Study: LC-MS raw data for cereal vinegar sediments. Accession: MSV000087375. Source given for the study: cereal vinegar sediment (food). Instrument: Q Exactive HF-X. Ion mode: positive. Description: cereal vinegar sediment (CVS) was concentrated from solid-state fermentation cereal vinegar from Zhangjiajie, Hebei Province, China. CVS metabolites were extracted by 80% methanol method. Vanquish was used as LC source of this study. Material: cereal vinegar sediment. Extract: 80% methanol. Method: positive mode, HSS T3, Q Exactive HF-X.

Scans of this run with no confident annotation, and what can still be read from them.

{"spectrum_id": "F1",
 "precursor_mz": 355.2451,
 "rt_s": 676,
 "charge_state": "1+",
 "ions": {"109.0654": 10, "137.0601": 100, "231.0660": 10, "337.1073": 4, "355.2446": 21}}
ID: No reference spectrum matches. No formula scored well. Low-mass fragments fit 109.0654 C7H9O+.

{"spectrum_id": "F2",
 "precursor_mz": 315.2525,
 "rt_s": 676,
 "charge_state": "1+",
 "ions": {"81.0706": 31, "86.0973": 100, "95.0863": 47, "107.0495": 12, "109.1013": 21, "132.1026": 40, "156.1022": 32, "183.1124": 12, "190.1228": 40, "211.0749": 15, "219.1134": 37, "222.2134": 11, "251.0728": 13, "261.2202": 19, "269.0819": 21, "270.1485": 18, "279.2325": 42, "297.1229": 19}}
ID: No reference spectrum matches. No formula scored well. Mass differences fit 2 H2O to 279.2325. Low-mass fragments fit 109.1013 C8H13+, 107.0495 C7H7O+, 95.0863 C7H11+, 86.0973 C5H12N+, 81.0706 C6H9+. Commonly read as 86.0973 (leucine or isoleucine immonium), though other structures fit.

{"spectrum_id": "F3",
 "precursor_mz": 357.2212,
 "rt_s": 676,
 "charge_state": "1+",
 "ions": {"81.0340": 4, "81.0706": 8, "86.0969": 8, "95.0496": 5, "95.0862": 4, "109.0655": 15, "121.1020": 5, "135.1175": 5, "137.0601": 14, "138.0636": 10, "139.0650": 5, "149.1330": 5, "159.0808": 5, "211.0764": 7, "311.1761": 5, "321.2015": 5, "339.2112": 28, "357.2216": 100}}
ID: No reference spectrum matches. No formula scored well. Mass differences fit H2O to 339.2112, 2 H2O to 321.2015. Low-mass fragments fit 159.0808 C11H11O+, 149.1330 C11H17+, 135.1175 C10H15+, 121.1020 C9H13+, 109.0655 C7H9O+, 95.0862 C7H11+, 95.0496 C6H7O+, 86.0969 C5H12N+, 81.0706 C6H9+, 81.0340 C5H5O+. Commonly read as 86.0969 (leucine or isoleucine immonium), though other structures fit.

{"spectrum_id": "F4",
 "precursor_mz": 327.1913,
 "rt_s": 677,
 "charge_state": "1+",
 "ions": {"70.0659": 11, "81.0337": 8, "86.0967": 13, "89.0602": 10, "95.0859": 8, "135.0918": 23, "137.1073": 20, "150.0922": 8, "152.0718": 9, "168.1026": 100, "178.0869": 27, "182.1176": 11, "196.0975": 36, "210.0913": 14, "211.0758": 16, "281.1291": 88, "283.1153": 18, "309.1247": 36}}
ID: Ion C16H27N2O5+, likely [M+H]+ of C16H26N2O5; structure open.
Peak assignments: 70.0659: C4H8N+; 81.0337: C5H5O+; 86.0967: C5H12N+; 89.0602: C4H9O2+; 95.0859: C7H11+; 135.0918: C8H11N2+; 137.1073: C8H13N2+; 150.0922: C9H12NO+; 152.0718: C8H10NO2+; 168.1026: C9H14NO2+; 178.0869: C10H12NO2+; 182.1176: C10H16NO2+; 196.0975: C10H14NO3+; 210.0913: C14H12NO+

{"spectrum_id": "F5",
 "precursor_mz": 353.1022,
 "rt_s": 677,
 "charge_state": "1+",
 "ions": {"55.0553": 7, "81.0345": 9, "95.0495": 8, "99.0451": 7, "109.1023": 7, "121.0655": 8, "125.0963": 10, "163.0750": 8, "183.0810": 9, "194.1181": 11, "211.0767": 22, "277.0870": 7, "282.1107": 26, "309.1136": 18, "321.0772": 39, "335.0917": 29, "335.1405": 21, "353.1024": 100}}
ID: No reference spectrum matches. No formula scored well. Mass differences fit CH4O to 321.0772, CO2 to 309.1136. Low-mass fragments fit 125.0963 C8H13O+, 121.0655 C8H9O+, 95.0495 C6H7O+.

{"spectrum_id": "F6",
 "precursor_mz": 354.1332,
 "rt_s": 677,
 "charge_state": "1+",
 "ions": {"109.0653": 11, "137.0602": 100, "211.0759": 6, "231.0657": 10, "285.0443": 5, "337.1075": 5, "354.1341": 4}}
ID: Ion formula probably C20H20NO5+. This ion alone may not settle the call.
Peak assignments: 109.0653: C7H9O+; 137.0602: C8H9O2+; 211.0759: C14H11O2+; 231.0657: C13H11O4+; 337.1075: C20H17O5+; 354.1341: precursor

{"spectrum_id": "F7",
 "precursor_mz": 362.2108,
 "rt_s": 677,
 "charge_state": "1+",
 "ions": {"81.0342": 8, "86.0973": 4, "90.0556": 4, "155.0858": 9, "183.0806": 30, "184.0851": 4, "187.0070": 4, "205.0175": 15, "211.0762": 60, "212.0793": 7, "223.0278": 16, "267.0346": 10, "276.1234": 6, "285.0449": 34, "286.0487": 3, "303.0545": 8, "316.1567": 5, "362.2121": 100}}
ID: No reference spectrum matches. No formula scored well. Low-mass fragments fit 155.0858 C12H11+, 90.0556 C3H8NO2+, 86.0973 C5H12N+, 81.0342 C5H5O+.

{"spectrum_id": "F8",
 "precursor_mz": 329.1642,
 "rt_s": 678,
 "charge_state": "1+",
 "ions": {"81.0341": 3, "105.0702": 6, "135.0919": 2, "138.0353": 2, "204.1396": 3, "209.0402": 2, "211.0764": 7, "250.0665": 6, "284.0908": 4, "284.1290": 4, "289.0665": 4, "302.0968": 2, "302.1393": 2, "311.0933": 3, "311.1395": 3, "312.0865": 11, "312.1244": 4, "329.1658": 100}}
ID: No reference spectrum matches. No formula scored well. Low-mass fragments fit 135.0919 C8H11N2+, 105.0702 C8H9+, 81.0341 C5H5O+.

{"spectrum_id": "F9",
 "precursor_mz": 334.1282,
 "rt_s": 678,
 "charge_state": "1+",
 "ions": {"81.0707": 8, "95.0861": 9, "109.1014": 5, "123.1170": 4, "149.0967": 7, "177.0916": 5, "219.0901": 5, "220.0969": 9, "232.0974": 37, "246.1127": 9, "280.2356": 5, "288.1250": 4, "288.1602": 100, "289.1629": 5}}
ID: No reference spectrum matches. No formula scored well. Low-mass fragments fit 149.0967 C10H13O+, 109.1014 C8H13+, 95.0861 C7H11+, 81.0707 C6H9+.

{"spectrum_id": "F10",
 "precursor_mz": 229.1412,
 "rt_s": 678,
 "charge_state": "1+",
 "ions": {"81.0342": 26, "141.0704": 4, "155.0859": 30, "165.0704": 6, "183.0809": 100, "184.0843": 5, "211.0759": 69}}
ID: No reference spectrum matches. No formula scored well.

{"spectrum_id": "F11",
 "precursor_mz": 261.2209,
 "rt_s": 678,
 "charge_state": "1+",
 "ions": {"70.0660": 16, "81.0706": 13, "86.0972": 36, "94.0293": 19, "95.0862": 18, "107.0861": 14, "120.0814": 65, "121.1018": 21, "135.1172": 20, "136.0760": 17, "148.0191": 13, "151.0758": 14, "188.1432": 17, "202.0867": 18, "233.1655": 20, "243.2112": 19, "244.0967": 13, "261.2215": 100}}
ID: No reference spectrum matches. No formula scored well. Mass differences fit H2O to 243.2112. Low-mass fragments fit 135.1172 C10H15+, 121.1018 C9H13+, 107.0861 C8H11+, 95.0862 C7H11+, 81.0706 C6H9+.

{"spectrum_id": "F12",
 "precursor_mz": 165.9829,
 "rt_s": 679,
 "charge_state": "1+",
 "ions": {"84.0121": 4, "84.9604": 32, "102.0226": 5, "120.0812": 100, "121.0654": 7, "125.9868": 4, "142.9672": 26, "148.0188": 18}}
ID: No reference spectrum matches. No formula scored well.

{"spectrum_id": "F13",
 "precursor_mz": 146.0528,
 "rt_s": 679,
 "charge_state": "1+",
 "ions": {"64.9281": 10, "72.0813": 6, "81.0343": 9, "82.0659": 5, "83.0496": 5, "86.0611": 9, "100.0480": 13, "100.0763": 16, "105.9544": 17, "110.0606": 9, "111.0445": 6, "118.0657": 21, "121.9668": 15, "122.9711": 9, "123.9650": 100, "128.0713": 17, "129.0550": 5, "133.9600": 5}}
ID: Ion formula probably C6H9O4+. What was isolated is the M+1 isotope of that ion.

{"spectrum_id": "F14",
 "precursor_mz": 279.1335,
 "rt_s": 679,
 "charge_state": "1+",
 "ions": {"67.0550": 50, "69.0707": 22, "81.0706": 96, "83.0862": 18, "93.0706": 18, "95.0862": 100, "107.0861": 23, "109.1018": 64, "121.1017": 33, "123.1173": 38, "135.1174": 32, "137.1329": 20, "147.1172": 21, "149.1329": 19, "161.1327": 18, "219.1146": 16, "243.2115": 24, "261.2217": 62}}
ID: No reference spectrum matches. Candidate ion formulas, none certain: C14H19N2O4+ (score 0.48, explains 85%). Mass differences fit C2H4O2 to 219.1146. Low-mass fragments fit 149.1329 C11H17+, 147.1172 C11H15+, 137.1329 C10H17+, 135.1174 C10H15+, 123.1173 C9H15+, 121.1017 C9H13+, 109.1018 C8H13+, 107.0861 C8H11+, 95.0862 C7H11+, 93.0706 C7H9+, 83.0862 C6H11+, 81.0706 C6H9+, 69.0707 C5H9+, 67.0550 C5H7+.

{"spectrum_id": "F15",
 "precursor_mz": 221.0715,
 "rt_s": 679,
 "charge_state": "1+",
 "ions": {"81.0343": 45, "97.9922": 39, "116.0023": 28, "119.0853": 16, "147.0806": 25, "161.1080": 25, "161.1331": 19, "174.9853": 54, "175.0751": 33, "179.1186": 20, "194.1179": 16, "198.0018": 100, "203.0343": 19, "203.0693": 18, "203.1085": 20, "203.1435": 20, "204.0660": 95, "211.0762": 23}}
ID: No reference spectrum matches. No formula scored well. Low-mass fragments fit 147.0806 C10H11O+, 81.0343 C5H5O+.

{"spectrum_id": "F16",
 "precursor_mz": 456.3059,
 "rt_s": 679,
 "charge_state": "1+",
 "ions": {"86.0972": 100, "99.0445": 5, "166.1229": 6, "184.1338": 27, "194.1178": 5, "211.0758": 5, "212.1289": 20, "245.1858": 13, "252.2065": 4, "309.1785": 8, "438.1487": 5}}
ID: Ion C23H42N3O6+, likely [M+H]+ of C23H41N3O6; structure open. This ion alone may not settle the call.
Peak assignments: 86.0972: C5H12N+; 99.0445: C5H7O2+; 166.1229: C10H16NO+; 184.1338: C10H18NO2+; 194.1178: C11H16NO2+; 211.0758: C14H11O2+; 212.1289: C11H18NO3+

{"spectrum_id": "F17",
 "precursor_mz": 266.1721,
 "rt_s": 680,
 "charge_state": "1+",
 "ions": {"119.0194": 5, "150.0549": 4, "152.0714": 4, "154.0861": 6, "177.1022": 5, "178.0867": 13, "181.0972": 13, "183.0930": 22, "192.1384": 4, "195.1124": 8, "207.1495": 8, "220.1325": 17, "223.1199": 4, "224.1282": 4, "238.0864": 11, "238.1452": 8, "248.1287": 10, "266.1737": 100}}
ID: The ion is C13H25NNaO3+. This ion alone may not settle the call.

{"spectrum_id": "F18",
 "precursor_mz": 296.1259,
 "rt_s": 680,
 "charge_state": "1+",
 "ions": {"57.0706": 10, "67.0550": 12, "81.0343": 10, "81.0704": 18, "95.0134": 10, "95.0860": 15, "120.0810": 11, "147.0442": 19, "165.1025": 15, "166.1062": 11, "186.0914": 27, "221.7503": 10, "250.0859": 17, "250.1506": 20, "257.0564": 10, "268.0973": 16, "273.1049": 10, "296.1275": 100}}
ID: Ion C16H19NNaO3+, likely [M+Na]+ of C16H19NO3; structure open. This ion alone may not settle the call.
Peak assignments: 57.0706: C4H9+; 67.0550: C5H7+; 81.0343: C5H5O+; 81.0704: C6H9+; 95.0134: C5H3O2+; 95.0860: C7H11+; 120.0810: C8H10N+; 147.0442: C9H7O2+; 186.0914: C12H12NO+; 250.0859: C14H13NNaO2+; 296.1275: precursor

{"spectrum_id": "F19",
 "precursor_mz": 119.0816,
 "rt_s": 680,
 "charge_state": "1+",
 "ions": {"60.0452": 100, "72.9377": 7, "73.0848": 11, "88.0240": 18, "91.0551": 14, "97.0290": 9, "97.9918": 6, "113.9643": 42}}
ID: Ion formula probably C4H11N2O2+. This ion alone may not settle the call.
Peak assignments: 60.0452: C2H6NO+

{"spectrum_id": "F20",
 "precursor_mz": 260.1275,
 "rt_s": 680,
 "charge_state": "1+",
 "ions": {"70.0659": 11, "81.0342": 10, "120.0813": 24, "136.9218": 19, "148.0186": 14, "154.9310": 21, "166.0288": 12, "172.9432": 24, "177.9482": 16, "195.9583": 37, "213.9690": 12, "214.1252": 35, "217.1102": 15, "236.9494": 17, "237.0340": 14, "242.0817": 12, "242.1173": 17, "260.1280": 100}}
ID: Ion formula probably C15H18NO3+. May be an in-source fragment.

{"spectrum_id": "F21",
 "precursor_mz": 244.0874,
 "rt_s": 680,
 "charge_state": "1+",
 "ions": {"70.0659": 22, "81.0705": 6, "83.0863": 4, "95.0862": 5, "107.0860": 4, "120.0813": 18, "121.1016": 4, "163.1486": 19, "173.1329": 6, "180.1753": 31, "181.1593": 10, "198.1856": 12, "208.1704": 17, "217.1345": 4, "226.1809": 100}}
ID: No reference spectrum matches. No formula scored well. Low-mass fragments fit 70.0659 C4H8N+. Commonly read as 70.0659 (proline immonium), though other structures fit.

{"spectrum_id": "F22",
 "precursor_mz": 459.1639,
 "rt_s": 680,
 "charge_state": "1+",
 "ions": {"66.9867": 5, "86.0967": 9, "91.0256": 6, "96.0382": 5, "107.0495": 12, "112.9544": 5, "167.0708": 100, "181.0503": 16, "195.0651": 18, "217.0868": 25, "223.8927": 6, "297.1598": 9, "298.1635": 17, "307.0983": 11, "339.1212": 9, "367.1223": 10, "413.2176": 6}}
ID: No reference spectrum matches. No formula scored well. Low-mass fragments fit 107.0495 C7H7O+, 86.0967 C5H12N+.

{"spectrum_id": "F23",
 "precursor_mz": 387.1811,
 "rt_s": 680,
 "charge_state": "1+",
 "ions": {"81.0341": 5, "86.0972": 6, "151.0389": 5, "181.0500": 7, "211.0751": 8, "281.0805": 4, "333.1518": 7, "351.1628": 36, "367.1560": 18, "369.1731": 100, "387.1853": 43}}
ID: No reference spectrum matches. Candidate ion formulas, none certain: C23H23N4O2+ (score 0.60, explains 75%). The first would be C23H22N4O2 as [M+H]+. Under C23H23N4O2+: peaks explained: 369.1731 C23H21N4O+, 351.1628 C23H19N4+, 86.0972 C5H12N+, 81.0341 C5H5O+. Mass differences fit H2O to 369.1731, 2 H2O to 351.1628.

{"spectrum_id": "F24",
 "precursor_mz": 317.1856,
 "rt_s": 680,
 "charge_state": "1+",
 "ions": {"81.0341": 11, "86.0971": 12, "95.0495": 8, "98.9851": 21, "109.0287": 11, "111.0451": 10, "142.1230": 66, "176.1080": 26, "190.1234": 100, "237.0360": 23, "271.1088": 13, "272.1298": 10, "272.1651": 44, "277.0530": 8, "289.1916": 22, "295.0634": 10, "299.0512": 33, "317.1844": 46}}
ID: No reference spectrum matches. Candidate ion formulas, none certain: C18H25N2O3+ (score 0.59, explains 62%). The first would be C18H24N2O3 as [M+H]+. Under C18H25N2O3+: main product ions: 289.1916 C17H25N2O2+, 272.1651 C17H22NO2+, 272.1298 C16H18NO3+, 190.1234 C12H16NO+, 176.1080 C11H14NO+, 142.1230 C8H16NO+, 111.0451 C6H7O2+, 109.0287 C6H5O2+, 95.0495 C6H7O+, 86.0971 C5H12N+, 81.0341 C5H5O+. Mass differences fit CO to 289.1916, CH3NO to 272.1651.

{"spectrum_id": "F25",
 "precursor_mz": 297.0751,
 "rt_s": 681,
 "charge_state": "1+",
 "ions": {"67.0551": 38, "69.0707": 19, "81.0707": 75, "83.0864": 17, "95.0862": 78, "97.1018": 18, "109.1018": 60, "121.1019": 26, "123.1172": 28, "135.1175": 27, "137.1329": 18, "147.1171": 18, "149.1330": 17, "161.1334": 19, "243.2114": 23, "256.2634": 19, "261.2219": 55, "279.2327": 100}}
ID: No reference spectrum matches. No formula scored well. Low-mass fragments fit 109.1018 C8H13+, 97.1018 C7H13+, 95.0862 C7H11+, 83.0864 C6H11+, 81.0707 C6H9+.
